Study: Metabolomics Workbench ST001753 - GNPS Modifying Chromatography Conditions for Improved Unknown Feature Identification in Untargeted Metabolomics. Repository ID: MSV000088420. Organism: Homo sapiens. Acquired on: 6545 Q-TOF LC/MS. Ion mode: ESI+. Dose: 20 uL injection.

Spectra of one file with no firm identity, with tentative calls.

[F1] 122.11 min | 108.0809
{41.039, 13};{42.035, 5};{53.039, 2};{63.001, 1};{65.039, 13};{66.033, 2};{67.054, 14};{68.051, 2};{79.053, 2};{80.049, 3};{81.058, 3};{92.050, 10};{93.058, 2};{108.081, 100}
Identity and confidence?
Best ion formula, uncertain: C7H10N+. This spectrum alone may not be enough to confirm it.
Peak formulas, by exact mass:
41.039 = C3H5+
42.035 = C2H4N+
53.039 = C4H5+
65.039 = C5H5+
66.033 = C4H4N+
67.054 = C5H7+
80.049 = C5H6N+
92.050 = C6H6N+
93.058 = C6H7N+•
108.081 = precursor

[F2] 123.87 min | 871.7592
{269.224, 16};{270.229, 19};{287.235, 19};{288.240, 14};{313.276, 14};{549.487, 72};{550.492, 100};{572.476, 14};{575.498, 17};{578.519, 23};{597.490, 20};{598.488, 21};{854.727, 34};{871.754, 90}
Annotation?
The ion is C55H100NO6+. What was isolated is the M+1 isotope of that ion.

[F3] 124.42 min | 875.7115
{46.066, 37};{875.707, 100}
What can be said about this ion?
The ion is C55H96NaO6+. This ion alone may not settle the call.

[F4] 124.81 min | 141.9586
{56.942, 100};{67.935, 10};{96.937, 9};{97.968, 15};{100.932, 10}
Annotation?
Likely inorganic or metal-containing ion.

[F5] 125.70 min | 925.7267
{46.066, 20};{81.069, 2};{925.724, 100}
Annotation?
Small ions: 81.069 C6H9+, 46.066 C2H8N+. No confident formula. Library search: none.

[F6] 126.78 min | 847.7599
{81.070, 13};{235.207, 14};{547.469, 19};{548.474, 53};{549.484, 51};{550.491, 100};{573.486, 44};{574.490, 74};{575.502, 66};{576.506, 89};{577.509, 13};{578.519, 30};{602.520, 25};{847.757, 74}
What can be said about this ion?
The ion is C53H100NO6+. What was isolated is the M+1 isotope of that ion.

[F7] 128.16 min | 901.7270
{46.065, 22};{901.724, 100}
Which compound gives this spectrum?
Best ion formula, uncertain: C57H98NaO6+. This spectrum alone may not be enough to confirm it.

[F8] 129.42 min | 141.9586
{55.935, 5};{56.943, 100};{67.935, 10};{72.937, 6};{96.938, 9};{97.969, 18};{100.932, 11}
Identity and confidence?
Likely inorganic or metal-containing ion.

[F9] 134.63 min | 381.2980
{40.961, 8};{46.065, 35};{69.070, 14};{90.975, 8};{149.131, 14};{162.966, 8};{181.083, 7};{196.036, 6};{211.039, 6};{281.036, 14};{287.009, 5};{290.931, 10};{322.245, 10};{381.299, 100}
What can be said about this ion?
Small ions: 69.070 C5H9+, 46.065 C2H8N+. No confident formula. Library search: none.

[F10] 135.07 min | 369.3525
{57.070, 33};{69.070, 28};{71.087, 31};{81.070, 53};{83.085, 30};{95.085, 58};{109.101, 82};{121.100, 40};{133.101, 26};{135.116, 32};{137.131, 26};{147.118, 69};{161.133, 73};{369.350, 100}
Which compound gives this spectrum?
Tentatively 5-beta-cholestan-3-beta,6-beta-diol, CC(C)CCCC(C)C1CCC2C3CC(O)C4CC(O)CCC4(C)C3CCC12C or a related isomer (C27H48O2, [M+H-2H2O]+). Likely class: Steroids and steroid derivatives.
Peak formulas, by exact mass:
57.070 = C4H9+
69.070 = C5H9+
81.070 = C6H9+
83.085 = C6H11+
95.085 = C7H11+
109.101 = C8H13+
121.100 = C9H13+
133.101 = C10H13+
135.116 = C10H15+
137.131 = C10H17+
161.133 = C12H17+
369.350 = precursor
Chance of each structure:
Cholesterol, CC(C)CCCC(C)C1CCC2C3CC=C4CC(O)CCC4(C)C3CCC12C as [M+H-H2O]+ 30%
5-beta-cholestan-3-beta,6-beta-diol, CC(C)CCCC(C)C1CCC2C3CC(O)C4CC(O)CCC4(C)C3CCC12C as [M+H-2H2O]+ 5%
none of these 65%

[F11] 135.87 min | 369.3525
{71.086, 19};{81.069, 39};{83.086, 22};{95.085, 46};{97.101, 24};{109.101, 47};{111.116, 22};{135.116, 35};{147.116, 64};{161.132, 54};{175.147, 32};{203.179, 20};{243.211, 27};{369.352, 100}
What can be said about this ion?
Tentatively 5-beta-cholestan-3-beta,6-beta-diol, CC(C)CCCC(C)C1CCC2C3CC(O)C4CC(O)CCC4(C)C3CCC12C or a related isomer (C27H48O2, [M+H-2H2O]+). Likely class: Steroids and steroid derivatives.
Peak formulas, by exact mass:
71.086 = C5H11+
81.069 = C6H9+
83.086 = C6H11+
95.085 = C7H11+
97.101 = C7H13+
109.101 = C8H13+
111.116 = C8H15+
135.116 = C10H15+
147.116 = C11H15+
161.132 = C12H17+
175.147 = C13H19+
203.179 = C15H23+
243.211 = C18H27+
369.352 = precursor

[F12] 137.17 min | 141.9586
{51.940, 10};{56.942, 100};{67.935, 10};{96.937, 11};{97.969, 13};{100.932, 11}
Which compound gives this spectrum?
Likely inorganic or metal-containing ion.

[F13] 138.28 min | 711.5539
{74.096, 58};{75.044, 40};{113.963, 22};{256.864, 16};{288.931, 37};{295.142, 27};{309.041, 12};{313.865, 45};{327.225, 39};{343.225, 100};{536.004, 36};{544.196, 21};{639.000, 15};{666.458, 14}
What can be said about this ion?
Small ions: 75.044 C3H7O2+, 74.096 C4H12N+. No confident formula. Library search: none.

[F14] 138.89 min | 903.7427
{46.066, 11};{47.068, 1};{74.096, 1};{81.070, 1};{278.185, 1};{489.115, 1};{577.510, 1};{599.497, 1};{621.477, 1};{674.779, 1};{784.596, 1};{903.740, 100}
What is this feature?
Small ions: 81.070 C6H9+, 74.096 C4H12N+, 46.066 C2H8N+. No confident formula. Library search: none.

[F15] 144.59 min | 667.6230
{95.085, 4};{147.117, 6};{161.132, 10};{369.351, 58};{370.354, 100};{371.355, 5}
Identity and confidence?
Small ions: 161.132 C12H17+, 147.117 C11H15+. No confident formula. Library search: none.

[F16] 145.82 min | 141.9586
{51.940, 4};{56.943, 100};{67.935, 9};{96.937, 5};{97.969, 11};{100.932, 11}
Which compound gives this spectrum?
Likely inorganic or metal-containing ion.

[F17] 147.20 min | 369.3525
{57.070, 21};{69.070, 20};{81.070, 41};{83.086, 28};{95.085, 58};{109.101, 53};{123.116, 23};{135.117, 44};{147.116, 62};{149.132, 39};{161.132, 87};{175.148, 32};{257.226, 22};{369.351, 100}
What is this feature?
Tentatively 5-beta-cholestan-3-beta,6-beta-diol, CC(C)CCCC(C)C1CCC2C3CC(O)C4CC(O)CCC4(C)C3CCC12C or a related isomer (C27H48O2, [M+H-2H2O]+).
Peak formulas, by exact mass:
57.070 = C4H9+
69.070 = C5H9+
81.070 = C6H9+
83.086 = C6H11+
95.085 = C7H11+
109.101 = C8H13+
123.116 = C9H15+
135.117 = C10H15+
147.116 = C11H15+
149.132 = C11H17+
161.132 = C12H17+
175.148 = C13H19+
257.226 = C19H29+
369.351 = precursor
Chance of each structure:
Cholesterol, CC(C)CCCC(C)C1CCC2C3CC=C4CC(O)CCC4(C)C3CCC12C as [M+H-H2O]+ 30%
5-beta-cholestan-3-beta,6-beta-diol, CC(C)CCCC(C)C1CCC2C3CC(O)C4CC(O)CCC4(C)C3CCC12C as [M+H-2H2O]+ 5%
none of these 65%

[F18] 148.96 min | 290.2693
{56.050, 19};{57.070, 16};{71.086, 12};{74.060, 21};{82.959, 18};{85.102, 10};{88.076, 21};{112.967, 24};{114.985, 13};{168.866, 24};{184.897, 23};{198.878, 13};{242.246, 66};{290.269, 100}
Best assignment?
Best ion formula, uncertain: C16H36NO3+.

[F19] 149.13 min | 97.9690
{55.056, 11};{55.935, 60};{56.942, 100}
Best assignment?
Likely inorganic or metal-containing ion.

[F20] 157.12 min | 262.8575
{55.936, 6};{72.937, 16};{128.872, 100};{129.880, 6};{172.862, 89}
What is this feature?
Likely inorganic or metal-containing ion.
